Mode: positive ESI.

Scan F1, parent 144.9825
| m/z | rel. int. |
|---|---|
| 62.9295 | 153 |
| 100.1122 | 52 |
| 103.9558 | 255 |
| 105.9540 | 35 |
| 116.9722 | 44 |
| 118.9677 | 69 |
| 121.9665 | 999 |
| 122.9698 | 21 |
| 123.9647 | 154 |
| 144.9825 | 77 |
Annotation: Reads as inorganic or metal-containing ion. Retention time: 501 s.

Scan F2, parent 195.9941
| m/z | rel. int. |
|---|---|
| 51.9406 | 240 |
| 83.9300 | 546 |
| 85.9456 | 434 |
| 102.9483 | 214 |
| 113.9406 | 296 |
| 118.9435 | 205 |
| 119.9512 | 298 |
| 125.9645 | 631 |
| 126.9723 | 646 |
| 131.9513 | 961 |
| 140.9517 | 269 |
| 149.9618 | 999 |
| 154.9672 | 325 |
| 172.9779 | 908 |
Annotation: Reads as inorganic or metal-containing ion. Retention time: 502 s.

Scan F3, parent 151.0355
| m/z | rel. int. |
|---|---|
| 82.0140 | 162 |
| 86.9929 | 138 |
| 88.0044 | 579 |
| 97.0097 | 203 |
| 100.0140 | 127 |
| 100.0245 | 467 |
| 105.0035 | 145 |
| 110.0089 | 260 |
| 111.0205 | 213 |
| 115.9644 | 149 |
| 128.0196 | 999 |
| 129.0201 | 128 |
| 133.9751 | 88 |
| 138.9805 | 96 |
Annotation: Likely magnesium adduct ion: MgC5H7N2O2+. This scan alone may not settle the call. Retention time: 501 s.

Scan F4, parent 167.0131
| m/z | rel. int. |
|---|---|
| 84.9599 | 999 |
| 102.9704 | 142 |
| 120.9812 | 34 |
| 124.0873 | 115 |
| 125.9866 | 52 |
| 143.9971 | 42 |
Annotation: Likely calcium adduct ion: CaC5H7N2O2+. Retention time: 502 s.

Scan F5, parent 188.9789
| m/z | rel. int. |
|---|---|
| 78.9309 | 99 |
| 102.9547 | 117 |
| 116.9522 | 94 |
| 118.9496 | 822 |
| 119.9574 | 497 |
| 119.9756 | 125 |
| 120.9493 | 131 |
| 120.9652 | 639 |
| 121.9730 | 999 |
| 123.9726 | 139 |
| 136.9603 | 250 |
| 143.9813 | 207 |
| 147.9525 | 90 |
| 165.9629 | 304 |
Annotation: Reads as inorganic or metal-containing ion. Retention time: 500 s.

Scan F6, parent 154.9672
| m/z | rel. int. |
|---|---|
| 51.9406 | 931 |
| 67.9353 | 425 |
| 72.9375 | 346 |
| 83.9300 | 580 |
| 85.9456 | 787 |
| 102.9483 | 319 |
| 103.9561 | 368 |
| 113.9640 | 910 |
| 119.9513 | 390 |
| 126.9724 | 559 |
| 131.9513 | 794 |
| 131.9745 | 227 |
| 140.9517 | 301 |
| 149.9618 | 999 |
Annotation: Reads as inorganic or metal-containing ion. Retention time: 502 s.

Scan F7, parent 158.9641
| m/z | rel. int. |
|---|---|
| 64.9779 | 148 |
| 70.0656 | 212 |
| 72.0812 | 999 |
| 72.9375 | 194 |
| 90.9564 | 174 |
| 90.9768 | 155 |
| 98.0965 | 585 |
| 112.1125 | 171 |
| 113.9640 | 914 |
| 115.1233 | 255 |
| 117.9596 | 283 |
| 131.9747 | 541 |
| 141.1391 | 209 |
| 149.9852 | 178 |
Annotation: Reads as inorganic or metal-containing ion. This scan alone may not settle the call. Retention time: 501 s.

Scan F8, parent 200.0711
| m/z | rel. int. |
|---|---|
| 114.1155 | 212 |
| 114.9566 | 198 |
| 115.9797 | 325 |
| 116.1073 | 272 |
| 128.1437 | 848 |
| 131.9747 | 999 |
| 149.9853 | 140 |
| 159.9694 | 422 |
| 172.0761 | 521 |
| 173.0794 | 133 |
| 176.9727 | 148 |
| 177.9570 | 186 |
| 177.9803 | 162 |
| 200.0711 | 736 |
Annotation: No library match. Formula: undetermined. Neutral losses: CO to 172.0761. Retention time: 500 s.

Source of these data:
Species: Homo sapiens
Instrument: Q Exactive
Material: serum
Dataset: U19 T1000 Serum Untargeted Metabolomics
